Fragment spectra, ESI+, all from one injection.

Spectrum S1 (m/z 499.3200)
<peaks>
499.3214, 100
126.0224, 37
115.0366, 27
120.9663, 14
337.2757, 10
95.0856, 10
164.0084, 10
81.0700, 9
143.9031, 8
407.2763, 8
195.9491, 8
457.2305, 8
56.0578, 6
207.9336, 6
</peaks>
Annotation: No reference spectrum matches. No formula scored well. Low-mass fragments fit 95.0856 C7H11+, 81.0700 C6H9+. Eluted at 350 s.

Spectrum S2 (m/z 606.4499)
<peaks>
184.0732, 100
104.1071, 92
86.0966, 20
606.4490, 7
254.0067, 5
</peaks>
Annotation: A weak lead: LPC 24:1, C32H64NO7P, [M+H]+. Estimated probability 0.60. Eluted at 494 s.
Peaks: 86.0966 C5H12N+; 104.1071 C5H14NO+; 184.0732 C5H15NO4P+; 606.4490 precursor

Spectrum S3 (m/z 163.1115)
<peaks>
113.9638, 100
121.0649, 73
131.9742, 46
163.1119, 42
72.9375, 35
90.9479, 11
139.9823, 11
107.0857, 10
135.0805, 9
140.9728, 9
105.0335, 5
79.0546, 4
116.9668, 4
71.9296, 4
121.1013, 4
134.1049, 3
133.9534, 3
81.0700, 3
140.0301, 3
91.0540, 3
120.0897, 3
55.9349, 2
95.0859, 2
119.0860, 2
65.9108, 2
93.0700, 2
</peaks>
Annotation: Best ion formula, uncertain: C11H15O+. Much of the strong signal is not assigned to this ion. Eluted at 306 s.

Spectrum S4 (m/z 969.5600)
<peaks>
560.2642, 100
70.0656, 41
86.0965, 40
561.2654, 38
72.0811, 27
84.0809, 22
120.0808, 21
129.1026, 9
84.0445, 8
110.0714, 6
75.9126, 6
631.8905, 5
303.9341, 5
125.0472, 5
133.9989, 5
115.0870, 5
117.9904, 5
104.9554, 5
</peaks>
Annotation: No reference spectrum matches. No formula scored well. Low-mass fragments fit 129.1026 C6H13N2O+, 120.0808 C8H10N+, 115.0870 C5H11N2O+, 110.0714 C5H8N3+, 86.0965 C5H12N+, 84.0809 C5H10N+, 84.0445 C4H6NO+, 72.0811 C4H10N+, 70.0656 C4H8N+. Commonly read as 120.0808 (phenylalanine immonium), 86.0965 (leucine or isoleucine immonium), 84.0809 (lysine or pipecolate immonium), though other structures fit. Eluted at 299 s.

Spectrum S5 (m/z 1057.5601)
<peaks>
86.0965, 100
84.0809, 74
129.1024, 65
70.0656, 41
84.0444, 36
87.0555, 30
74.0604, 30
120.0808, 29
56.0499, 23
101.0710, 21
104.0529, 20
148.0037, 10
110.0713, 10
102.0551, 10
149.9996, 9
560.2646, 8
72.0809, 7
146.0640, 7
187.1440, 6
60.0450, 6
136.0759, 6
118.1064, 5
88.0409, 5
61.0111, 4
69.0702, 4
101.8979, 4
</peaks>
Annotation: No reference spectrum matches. No formula scored well. Low-mass fragments fit 136.0759 C8H10NO+, 129.1024 C6H13N2O+, 120.0808 C8H10N+, 110.0713 C5H8N3+, 102.0551 C4H8NO2+, 101.0710 C4H9N2O+, 87.0555 C3H7N2O+, 86.0965 C5H12N+, 84.0809 C5H10N+, 84.0444 C4H6NO+, 74.0604 C3H8NO+, 72.0809 C4H10N+, 70.0656 C4H8N+, 60.0450 C2H6NO+, 56.0499 C3H6N+. Commonly read as 120.0808 (phenylalanine immonium), 86.0965 (leucine or isoleucine immonium), 84.0809 (lysine or pipecolate immonium), though other structures fit. Eluted at 256 s.

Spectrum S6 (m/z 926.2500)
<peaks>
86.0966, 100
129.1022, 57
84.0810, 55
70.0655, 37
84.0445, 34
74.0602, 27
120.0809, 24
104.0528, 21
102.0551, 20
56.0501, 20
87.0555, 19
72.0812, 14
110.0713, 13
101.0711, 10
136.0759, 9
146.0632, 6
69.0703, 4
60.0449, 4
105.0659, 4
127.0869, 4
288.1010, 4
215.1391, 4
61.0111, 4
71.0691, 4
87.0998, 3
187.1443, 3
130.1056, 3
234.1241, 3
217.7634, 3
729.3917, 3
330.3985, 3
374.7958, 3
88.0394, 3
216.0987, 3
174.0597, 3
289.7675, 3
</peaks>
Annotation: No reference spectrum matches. No formula scored well. Low-mass fragments fit 136.0759 C8H10NO+, 129.1022 C6H13N2O+, 120.0809 C8H10N+, 110.0713 C5H8N3+, 102.0551 C4H8NO2+, 101.0711 C4H9N2O+, 87.0555 C3H7N2O+, 86.0966 C5H12N+, 84.0810 C5H10N+, 84.0445 C4H6NO+, 74.0602 C3H8NO+, 72.0812 C4H10N+, 70.0655 C4H8N+, 56.0501 C3H6N+. Commonly read as 120.0809 (phenylalanine immonium), 86.0966 (leucine or isoleucine immonium), 84.0810 (lysine or pipecolate immonium), though other structures fit. Eluted at 258 s.

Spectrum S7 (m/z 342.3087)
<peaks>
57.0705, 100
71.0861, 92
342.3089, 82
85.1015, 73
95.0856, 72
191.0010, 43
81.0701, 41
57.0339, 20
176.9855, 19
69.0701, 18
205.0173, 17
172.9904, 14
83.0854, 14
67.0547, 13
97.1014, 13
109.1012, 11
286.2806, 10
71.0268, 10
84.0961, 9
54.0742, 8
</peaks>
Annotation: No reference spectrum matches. No formula scored well. Low-mass fragments fit 109.1012 C8H13+, 97.1014 C7H13+, 95.0856 C7H11+, 85.1015 C6H13+, 83.0854 C6H11+, 81.0701 C6H9+, 71.0861 C5H11+, 69.0701 C5H9+, 67.0547 C5H7+, 57.0705 C4H9+, 57.0339 C3H5O+. Eluted at 492 s.

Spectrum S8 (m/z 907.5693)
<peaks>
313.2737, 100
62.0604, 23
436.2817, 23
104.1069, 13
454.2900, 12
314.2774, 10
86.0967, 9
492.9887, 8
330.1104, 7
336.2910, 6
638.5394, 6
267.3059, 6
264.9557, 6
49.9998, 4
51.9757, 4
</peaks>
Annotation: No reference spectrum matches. No formula scored well. Low-mass fragments fit 104.1069 C5H14NO+, 86.0967 C5H12N+, 62.0604 C2H8NO+. Eluted at 368 s.

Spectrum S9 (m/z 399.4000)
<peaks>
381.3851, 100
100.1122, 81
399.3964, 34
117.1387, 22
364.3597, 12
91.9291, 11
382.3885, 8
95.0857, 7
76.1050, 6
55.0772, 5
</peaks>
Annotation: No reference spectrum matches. No formula scored well. Low-mass fragments fit 117.1387 C6H17N2+, 100.1122 C6H14N+, 95.0857 C7H11+. Eluted at 322 s.

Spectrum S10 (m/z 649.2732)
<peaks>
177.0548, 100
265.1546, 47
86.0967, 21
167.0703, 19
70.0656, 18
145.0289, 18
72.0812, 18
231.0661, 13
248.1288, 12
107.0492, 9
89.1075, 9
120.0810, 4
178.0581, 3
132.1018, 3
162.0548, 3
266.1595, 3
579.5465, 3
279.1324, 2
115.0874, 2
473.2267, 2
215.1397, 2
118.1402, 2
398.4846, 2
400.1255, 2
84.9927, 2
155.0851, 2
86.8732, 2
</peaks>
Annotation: Best ion formula, uncertain: C35H41N2O10+. Estimated probability 0.82. Eluted at 219 s.
Peaks: 70.0656 C4H8N+; 72.0812 C4H10N+; 86.0967 C5H12N+; 89.1075 C4H13N2+; 107.0492 C7H7O+; 120.0810 C8H10N+; 145.0289 C9H5O2+; 167.0703 C9H11O3+; 177.0548 C10H9O3+; 231.0661 C13H11O4+; 248.1288 C14H18NO3+; 265.1546 C14H21N2O3+

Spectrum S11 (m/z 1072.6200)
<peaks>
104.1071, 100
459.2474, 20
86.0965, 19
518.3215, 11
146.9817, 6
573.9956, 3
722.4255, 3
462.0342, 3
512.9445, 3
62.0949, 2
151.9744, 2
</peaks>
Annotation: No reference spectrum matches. No formula scored well. Low-mass fragments fit 104.1071 C5H14NO+, 86.0965 C5H12N+. Commonly read as 104.1071 (choline), 86.0965 (leucine or isoleucine immonium), though other structures fit. Eluted at 373 s.

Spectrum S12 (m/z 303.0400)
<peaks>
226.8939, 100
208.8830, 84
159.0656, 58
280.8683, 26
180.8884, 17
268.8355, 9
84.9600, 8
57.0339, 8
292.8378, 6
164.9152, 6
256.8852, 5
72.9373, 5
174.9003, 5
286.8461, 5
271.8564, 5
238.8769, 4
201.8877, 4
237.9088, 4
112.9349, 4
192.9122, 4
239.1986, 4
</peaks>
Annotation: Reads as inorganic or metal-containing ion. Estimated probability 0.80. Eluted at 720 s.

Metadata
Species: Mus musculus
Acquired on: Q Exactive
Study design: Mice received a single intraperitoneal dose of ampicillin, vancomycin or PBS control, and gut and other organ samples were collected 1 or 6 days later. The study examines how antibiotics alter the metabolome across body sites. These plates cover gut samples.
Preparation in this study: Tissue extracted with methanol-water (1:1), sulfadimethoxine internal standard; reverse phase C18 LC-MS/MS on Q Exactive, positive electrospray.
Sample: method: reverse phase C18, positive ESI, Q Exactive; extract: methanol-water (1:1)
Title: ABX 3D Mouse Plates 1-16
